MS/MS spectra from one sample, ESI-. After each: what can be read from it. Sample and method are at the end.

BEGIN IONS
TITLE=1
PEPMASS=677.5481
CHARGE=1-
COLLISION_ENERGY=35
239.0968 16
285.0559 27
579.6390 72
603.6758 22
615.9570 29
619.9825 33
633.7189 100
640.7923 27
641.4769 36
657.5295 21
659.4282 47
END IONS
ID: Likely inorganic or metal-containing ion. (p = 0.65). tR 3222 s.

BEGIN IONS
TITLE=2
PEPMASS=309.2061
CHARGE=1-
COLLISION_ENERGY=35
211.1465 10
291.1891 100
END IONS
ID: Tentative composition C18H29O4-. A better scan would help confirm this. Much of the strong signal is not assigned to this ion. tR 2178 s.

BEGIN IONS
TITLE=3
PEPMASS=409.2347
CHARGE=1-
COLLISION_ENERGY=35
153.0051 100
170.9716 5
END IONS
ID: Tentative composition C19H38O7P-. tR 2646 s.

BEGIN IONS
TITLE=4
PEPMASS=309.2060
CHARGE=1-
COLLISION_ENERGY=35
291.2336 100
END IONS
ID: Tentative composition C18H29O4-. A better scan would help confirm this. Much of the strong signal is not assigned to this ion. tR 2532 s.

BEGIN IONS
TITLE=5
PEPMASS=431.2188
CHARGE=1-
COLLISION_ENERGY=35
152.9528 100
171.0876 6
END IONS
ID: Tentative composition C21H36O7P-. A better scan would help confirm this. Much of the strong signal is not assigned to this ion. tR 2881 s.

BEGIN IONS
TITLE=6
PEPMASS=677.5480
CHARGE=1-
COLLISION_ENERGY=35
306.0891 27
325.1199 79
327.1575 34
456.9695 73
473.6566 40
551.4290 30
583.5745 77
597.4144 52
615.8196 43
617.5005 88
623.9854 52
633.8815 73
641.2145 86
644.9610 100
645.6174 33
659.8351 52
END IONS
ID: Likely inorganic or metal-containing ion. (p = 0.65). tR 3080 s.

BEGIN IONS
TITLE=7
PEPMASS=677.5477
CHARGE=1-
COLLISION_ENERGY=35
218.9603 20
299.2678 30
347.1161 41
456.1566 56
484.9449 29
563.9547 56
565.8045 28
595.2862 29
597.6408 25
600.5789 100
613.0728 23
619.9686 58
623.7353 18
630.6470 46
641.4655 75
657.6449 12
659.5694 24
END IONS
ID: Likely inorganic or metal-containing ion. (p = 0.65). tR 3051 s.

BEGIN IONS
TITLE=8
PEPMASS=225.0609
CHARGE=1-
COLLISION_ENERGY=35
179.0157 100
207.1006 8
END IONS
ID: Tentative composition C7H13O8-. A better scan would help confirm this. Much of the strong signal is not assigned to this ion. tR 2463 s.

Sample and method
Listed for the study as a whole: Jatropha curcas, blank sample
Mass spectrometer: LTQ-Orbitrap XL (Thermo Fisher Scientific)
Sample: dev stage: stage 2; isolate: KDRI2022_SE15_JC0002; tissue: fruit; organism: Jatropha curcas
Dataset: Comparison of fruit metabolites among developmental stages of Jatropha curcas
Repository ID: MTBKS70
